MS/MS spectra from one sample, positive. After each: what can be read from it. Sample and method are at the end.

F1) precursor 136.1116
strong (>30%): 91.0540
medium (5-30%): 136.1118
The ion is C9H14N+. This scan alone may not settle the call. Retention time: 7.4 min.
Peak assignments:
  91.0540: C7H7+ (C2H7N lost)
  136.1118: C9H14N+ precursor

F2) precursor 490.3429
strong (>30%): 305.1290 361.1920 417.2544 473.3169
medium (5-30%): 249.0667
Ion formula probably C29H49NO3P+. Retention time: 7.3 min.
Chance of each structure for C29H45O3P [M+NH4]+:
  bis(2,4-ditert-butylphenyl) methyl phosphite, COP(Oc1ccc(C(C)(C)C)cc1C(C)(C)C)Oc1ccc(C(C)(C)C)cc1C(C)(C)C: 30%
  CC(C)(C)c1ccc(OP(C)(=O)Oc2ccc(C(C)(C)C)cc2C(C)(C)C)c(C(C)(C)C)c1: 11%
  not listed: 59%
Peak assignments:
  249.0667: C13H14O3P+
  305.1290: C17H22O3P+
  361.1920: C21H30O3P+
  417.2544: C25H38O3P+ (C4H11N lost)
  473.3169: C29H46O3P+ (NH3 lost)

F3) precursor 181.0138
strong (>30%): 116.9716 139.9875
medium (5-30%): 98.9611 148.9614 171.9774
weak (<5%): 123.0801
Reads as inorganic or metal-containing ion. Retention time: 7.8 min.

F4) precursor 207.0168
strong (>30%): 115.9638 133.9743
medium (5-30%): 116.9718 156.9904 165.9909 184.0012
Reads as inorganic or metal-containing ion. Retention time: 7.8 min.

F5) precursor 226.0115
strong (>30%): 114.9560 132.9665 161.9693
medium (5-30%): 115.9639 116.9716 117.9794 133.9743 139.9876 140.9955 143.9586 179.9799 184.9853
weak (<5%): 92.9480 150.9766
Reads as inorganic or metal-containing ion. Retention time: 7.7 min.

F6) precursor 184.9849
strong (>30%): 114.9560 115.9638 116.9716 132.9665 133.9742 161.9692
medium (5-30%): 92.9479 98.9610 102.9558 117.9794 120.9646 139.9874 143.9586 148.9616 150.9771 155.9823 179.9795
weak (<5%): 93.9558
Reads as inorganic or metal-containing ion. Retention time: 8.0 min.

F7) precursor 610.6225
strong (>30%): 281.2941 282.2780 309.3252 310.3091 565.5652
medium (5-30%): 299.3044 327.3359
Ion formula probably C38H80N3O2+. Another ion of the same compound would help confirm this. Retention time: 8.0 min.
Peak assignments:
  281.2941: C18H37N2+
  282.2780: C18H36NO+
  299.3044: C18H39N2O+
  309.3252: C20H41N2+
  310.3091: C20H40NO+
  327.3359: C20H43N2O+
  565.5652: C36H73N2O2+ (C2H7N lost)

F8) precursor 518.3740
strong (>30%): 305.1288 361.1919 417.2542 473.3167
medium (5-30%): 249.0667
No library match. Formula candidates: C31H53NO3P+ (score 0.25, explains 100%). Mass differences fit C2H7N to 473.3167. Retention time: 7.3 min.

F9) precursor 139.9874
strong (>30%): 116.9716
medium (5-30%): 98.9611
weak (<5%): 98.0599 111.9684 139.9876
Reads as inorganic or metal-containing ion. This scan alone may not settle the call. Retention time: 7.4 min.

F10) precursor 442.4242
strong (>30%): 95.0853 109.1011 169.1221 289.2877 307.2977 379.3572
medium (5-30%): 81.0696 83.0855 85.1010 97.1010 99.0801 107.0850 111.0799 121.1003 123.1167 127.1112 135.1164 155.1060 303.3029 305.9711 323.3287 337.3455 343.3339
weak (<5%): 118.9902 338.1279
Ion C27H56NO3+, likely [M+NH4]+ of C27H52O3; structure open. Retention time: 7.5 min.
Peak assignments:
  81.0696: C6H9+
  83.0855: C6H11+
  85.1010: C6H13+
  95.0853: C7H11+
  97.1010: C7H13+
  99.0801: C6H11O+
  107.0850: C8H11+
  109.1011: C8H13+
  111.0799: C7H11O+
  121.1003: C9H13+
  123.1167: C9H15+
  127.1112: C8H15O+
  135.1164: C10H15+
  155.1060: C9H15O2+
  169.1221: C10H17O2+
  323.3287: C22H43O+
  337.3455: C23H45O+
  343.3339: C25H43+ (C2H13NO3 lost)
  379.3572: C25H47O2+ (C2H9NO lost)

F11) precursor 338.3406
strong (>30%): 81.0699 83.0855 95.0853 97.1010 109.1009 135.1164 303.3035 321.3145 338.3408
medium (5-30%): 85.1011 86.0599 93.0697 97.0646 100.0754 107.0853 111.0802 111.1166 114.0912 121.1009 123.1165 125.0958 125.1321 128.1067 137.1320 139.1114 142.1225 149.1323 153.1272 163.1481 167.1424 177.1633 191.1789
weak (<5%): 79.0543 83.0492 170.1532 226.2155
Ion C22H44NO+, likely [M+H]+ of C22H43NO; structure open. Likely class: Fatty Acyls. Retention time: 7.3 min.
Peak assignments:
  79.0543: C6H7+
  81.0699: C6H9+
  83.0492: C5H7O+
  83.0855: C6H11+
  85.1011: C6H13+
  86.0599: C4H8NO+
  93.0697: C7H9+
  95.0853: C7H11+
  97.0646: C6H9O+
  97.1010: C7H13+
  100.0754: C5H10NO+
  107.0853: C8H11+
  109.1009: C8H13+
  111.0802: C7H11O+
  111.1166: C8H15+
  114.0912: C6H12NO+
  121.1009: C9H13+
  123.1165: C9H15+
  125.0958: C8H13O+
  125.1321: C9H17+
  128.1067: C7H14NO+
  135.1164: C10H15+
  137.1320: C10H17+
  139.1114: C9H15O+
  142.1225: C8H16NO+
  149.1323: C11H17+
  153.1272: C10H17O+
  163.1481: C12H19+
  167.1424: C11H19O+
  170.1532: C10H20NO+
  177.1633: C13H21+
  226.2155: C14H28NO+
  303.3035: C22H39+ (H2O + NH3 lost)
  321.3145: C22H41O+ (NH3 lost)
  338.3408: C22H44NO+ precursor

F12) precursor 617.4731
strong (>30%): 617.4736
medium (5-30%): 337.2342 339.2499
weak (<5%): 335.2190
Ion formula probably C36H66NaO6+. Retention time: 7.3 min.
Peak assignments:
  337.2342: C18H34NaO4+
  339.2499: C18H36NaO4+
  617.4736: C36H66NaO6+ precursor

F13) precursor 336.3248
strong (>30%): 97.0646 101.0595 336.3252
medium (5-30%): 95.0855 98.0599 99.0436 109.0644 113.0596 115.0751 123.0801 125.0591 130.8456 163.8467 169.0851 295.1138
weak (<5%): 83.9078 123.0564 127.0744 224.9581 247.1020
Ion formula probably C22H42NO+. Retention time: 7.2 min.

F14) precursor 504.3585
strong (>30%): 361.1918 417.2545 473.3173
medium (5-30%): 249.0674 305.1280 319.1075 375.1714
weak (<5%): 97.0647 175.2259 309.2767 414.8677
Ion formula probably C30H51NO3P+. Another ion of the same compound would help confirm this. Retention time: 7.4 min.
Peak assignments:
  249.0674: C13H14O3P+
  361.1918: C21H30O3P+
  417.2545: C25H38O3P+ (C5H13N lost)
  473.3173: C29H46O3P+ (CH5N lost)

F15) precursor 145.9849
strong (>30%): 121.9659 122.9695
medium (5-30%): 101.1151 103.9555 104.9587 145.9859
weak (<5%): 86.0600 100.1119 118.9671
Reads as inorganic or metal-containing ion. Retention time: 7.4 min.

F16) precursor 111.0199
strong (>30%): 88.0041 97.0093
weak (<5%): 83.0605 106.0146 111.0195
Ion formula probably C2H8O3P+. This scan alone may not settle the call. Retention time: 7.6 min.

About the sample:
Sample origin: Homo sapiens
MS platform: Q Exactive
Study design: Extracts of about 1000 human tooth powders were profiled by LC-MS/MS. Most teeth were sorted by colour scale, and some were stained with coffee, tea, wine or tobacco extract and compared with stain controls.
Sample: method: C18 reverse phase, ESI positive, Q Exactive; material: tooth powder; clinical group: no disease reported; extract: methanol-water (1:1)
Data set: phase2 1000 teeth
